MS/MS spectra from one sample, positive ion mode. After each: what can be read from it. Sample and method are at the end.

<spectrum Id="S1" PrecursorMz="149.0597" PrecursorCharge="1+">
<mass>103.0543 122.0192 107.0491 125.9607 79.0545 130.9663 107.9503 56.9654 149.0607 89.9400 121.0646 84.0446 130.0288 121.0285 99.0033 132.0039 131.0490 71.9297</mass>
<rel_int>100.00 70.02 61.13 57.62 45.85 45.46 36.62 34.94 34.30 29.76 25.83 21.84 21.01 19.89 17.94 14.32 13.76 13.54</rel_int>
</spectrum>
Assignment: Ion C9H9O2+, likely [M+H]+ of C9H8O2; structure open. Retention 31 s.

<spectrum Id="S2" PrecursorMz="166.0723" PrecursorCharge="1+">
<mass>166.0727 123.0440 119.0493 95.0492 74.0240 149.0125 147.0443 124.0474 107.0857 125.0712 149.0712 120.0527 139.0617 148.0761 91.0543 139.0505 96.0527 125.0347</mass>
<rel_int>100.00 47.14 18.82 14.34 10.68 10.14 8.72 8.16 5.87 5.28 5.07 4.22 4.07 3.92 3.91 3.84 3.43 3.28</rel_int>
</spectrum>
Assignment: Tentative composition C6H8N5O+. This spectrum alone may not be enough to confirm it. Retention 22 s.

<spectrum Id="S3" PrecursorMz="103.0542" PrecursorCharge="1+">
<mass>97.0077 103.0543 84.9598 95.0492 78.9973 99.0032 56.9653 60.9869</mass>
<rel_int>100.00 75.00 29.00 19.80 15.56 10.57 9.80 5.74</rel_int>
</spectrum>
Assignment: The ion is C8H7+. May be an in-source fragment. Much of the strong signal is not assigned to this ion. Retention 31 s.

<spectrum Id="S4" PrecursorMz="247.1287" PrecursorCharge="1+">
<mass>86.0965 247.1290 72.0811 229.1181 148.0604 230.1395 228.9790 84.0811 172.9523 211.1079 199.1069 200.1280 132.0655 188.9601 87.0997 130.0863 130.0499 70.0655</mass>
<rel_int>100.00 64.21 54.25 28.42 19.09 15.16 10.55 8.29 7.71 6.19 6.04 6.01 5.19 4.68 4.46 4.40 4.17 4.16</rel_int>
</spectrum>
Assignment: Ion C10H19N2O5+, likely [M+H]+ of C10H18N2O5; structure open. Class: Carboxylic acids and derivatives. (p = 0.94). Retention 21 s.
Possible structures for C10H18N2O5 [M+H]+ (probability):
Ile-Asp, CCC(C)C(N)C(=O)NC(CC(=O)O)C(=O)O 0.13
Leu-Asp, CC(C)CC(N)C(=O)NC(CC(=O)O)C(=O)O 0.11
Asp-Ile, CCC(C)C(NC(=O)C(N)CC(=O)O)C(=O)O 0.07
none of these 0.69
Fragment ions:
70.0655: C4H8N+
72.0811: C4H10N+
84.0811: C5H10N+
86.0965: C5H12N+
130.0499: C5H8NO3+
130.0863: C6H12NO2+
132.0655: C5H10NO3+
148.0604: C5H10NO4+ loss of C5H9NO
199.1069: C9H15N2O3+ loss of CH4O2
211.1079: C10H15N2O3+ loss of 2 H2O
229.1181: C10H17N2O4+ loss of H2O
247.1290: precursor

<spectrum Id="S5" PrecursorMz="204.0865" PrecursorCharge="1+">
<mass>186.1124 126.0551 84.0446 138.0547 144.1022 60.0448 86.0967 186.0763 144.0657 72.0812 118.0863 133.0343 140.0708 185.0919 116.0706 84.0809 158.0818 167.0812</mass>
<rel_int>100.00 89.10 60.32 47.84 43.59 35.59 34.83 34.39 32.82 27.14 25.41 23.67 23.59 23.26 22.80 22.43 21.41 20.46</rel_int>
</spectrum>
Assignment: The ion is C8H14NO5+. (p = 1.00). Retention 22 s.
Fragment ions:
60.0448: C2H6NO+
72.0812: C4H10N+
84.0446: C4H6NO+
84.0809: C5H10N+
86.0967: C5H12N+
116.0706: C5H10NO2+ loss of C3H4O3
118.0863: C5H12NO2+ loss of C3H2O3
126.0551: C6H8NO2+ loss of C2H6O3
138.0547: C7H8NO2+ loss of CH6O3
140.0708: C7H10NO2+ loss of CH2O2 + H2O
144.0657: C6H10NO3+ loss of C2H4O2
158.0818: C7H12NO3+ loss of CH2O2
186.0763: C8H12NO4+ loss of H2O

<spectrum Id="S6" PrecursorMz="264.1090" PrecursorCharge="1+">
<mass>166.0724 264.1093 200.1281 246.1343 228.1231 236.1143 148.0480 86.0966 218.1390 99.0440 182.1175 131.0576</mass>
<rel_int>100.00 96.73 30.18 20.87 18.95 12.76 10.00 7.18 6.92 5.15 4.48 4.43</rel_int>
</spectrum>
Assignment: Ion C11H14N5O3+, likely [M+H]+ of C11H13N5O3; structure open. A better scan would help confirm this. (p = 0.81). Retention 22 s.
Fragment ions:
99.0440: C5H7O2+
166.0724: C6H8N5O+ loss of C5H6O2
236.1143: C10H14N5O2+ loss of CO
264.1093: precursor

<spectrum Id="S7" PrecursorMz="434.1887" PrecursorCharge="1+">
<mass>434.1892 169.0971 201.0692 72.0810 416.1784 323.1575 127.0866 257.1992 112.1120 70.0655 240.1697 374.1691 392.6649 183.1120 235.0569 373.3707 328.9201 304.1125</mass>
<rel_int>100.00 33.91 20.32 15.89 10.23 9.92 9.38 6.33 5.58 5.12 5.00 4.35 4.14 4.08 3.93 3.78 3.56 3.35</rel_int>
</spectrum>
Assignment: Tentative composition C17H32N5O4S2+. (p = 0.64). Retention 24 s.
Fragment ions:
70.0655: C4H8N+
72.0810: C4H10N+
112.1120: C7H14N+
127.0866: C6H11N2O+
169.0971: C8H13N2O2+
304.1125: C15H18N3O2S+
323.1575: C12H27N4O2S2+
416.1784: C17H30N5O3S2+ loss of H2O
434.1892: precursor

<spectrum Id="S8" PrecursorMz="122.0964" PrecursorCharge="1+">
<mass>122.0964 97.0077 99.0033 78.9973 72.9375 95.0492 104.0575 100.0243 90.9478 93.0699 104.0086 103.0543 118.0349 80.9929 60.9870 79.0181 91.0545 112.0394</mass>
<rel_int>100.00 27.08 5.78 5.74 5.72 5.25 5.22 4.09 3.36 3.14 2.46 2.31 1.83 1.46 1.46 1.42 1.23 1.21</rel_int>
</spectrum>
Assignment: Tentative composition C8H12N+. A better scan would help confirm this. Retention 28 s.

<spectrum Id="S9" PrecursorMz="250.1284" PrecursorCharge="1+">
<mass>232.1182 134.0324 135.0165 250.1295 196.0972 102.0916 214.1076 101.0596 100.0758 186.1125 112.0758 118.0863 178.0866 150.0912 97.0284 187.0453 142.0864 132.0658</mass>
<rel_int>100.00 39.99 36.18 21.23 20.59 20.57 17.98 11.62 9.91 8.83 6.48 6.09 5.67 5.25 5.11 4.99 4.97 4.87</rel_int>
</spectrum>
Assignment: Ion C10H20NO6+, likely [M+H]+ of C10H19NO6; structure open. (p = 0.89). Retention 21 s.
Possible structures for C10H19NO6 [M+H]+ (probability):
CC(C)C(NCC1(O)OCC(O)C1O)C(=O)O (in silico) 0.12
CC(C)C(NCC(=O)C(O)C(O)CO)C(=O)O 0.08
none of these 0.80
Fragment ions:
97.0284: C5H5O2+
100.0758: C5H10NO+
101.0596: C5H9O2+
102.0916: C5H12NO+
112.0758: C6H10NO+
118.0863: C5H12NO2+
132.0658: C5H10NO3+
142.0864: C7H12NO2+
150.0912: C9H12NO+
178.0866: C10H12NO2+ loss of H8O4
186.1125: C9H16NO3+ loss of CH2O2 + H2O
196.0972: C10H14NO3+ loss of 3 H2O
214.1076: C10H16NO4+ loss of 2 H2O
232.1182: C10H18NO5+ loss of H2O
250.1295: precursor

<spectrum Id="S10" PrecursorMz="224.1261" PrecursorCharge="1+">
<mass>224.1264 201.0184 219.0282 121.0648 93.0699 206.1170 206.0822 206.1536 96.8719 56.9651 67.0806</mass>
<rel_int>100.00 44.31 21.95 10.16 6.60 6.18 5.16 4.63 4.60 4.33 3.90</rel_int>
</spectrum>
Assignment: The ion is C10H19NNaO3+. This ion alone may not settle the call. Retention 29 s.

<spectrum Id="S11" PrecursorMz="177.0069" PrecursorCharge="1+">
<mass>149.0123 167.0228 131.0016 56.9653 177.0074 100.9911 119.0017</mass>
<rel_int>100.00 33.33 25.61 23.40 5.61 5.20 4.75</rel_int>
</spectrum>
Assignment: Probably not a sample metabolite as such: calcium adduct ion, CaC4H9O5+. (p = 0.97). Retention 20 s.

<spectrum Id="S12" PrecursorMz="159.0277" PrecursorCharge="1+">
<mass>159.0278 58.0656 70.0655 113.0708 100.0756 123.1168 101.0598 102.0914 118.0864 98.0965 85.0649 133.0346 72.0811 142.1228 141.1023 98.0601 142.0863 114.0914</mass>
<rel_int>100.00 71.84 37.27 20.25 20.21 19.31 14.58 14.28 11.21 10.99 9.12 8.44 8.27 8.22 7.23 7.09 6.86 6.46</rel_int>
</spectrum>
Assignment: The ion is C5H4N4NaO+. This ion alone may not settle the call. Retention 22 s.

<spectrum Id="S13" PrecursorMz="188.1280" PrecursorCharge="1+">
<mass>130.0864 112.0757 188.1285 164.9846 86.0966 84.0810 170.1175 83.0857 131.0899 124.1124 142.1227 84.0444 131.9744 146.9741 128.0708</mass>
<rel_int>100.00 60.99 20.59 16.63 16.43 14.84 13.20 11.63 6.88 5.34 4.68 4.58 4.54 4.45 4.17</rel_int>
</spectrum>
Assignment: Tentatively CC(=O)CC(C)NCCCC(=O)O (C9H17NO3, [M+H]+). (p = 0.55). Retention 29 s.
Possible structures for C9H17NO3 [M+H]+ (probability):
CC(=O)CC(C)NCCCC(=O)O 0.55
CC(=O)CC(C)NC(C)(C)C(=O)O 0.13
none of these 0.32
Fragment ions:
83.0857: C6H11+
84.0444: C4H6NO+
84.0810: C5H10N+
86.0966: C5H12N+
112.0757: C6H10NO+ loss of C3H8O2
124.1124: C8H14N+ loss of CH2O2 + H2O
128.0708: C6H10NO2+ loss of C3H8O
130.0864: C6H12NO2+ loss of C3H6O
142.1227: C8H16NO+ loss of CH2O2
170.1175: C9H16NO2+ loss of H2O
188.1285: precursor

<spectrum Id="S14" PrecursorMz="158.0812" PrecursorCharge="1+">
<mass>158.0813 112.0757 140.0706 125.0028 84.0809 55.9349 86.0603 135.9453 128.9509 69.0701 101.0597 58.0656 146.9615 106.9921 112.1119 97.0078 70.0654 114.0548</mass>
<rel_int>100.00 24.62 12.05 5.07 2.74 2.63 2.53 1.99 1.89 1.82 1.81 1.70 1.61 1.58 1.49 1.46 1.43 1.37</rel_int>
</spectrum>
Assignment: Ion C7H12NO3+, likely [M+H]+ of C7H11NO3; structure open. (p = 0.83). Retention 27 s.
Fragment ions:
58.0656: C3H8N+
69.0701: C5H9+ loss of C2H3NO3
70.0654: C4H8N+ loss of C3H4O3
84.0809: C5H10N+ loss of C2H2O3
86.0603: C4H8NO+ loss of C3H4O2
101.0597: C5H9O2+ loss of C2H3NO
112.0757: C6H10NO+ loss of CH2O2
114.0548: C5H8NO2+ loss of C2H4O
140.0706: C7H10NO2+ loss of H2O
158.0813: precursor

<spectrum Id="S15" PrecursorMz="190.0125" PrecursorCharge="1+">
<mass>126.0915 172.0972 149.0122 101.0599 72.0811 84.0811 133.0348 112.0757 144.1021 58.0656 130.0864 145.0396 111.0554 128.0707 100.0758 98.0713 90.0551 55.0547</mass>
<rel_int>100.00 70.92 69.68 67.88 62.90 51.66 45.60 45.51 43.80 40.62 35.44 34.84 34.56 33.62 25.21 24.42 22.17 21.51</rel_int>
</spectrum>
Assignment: Tentative composition C5H5KN5O+. This ion alone may not settle the call. Much of the strong signal is not assigned to this ion. Retention 20 s.

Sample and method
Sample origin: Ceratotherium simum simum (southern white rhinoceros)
MS platform: Q Exactive
Study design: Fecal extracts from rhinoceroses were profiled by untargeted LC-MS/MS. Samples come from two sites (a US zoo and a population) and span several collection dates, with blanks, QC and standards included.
Material: feces
Extract: methanol-water (1:1)
Sex: male
Method: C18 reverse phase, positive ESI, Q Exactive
Health: healthy
Title: SD Zoo - Rhino fecal samples 2019
Accession: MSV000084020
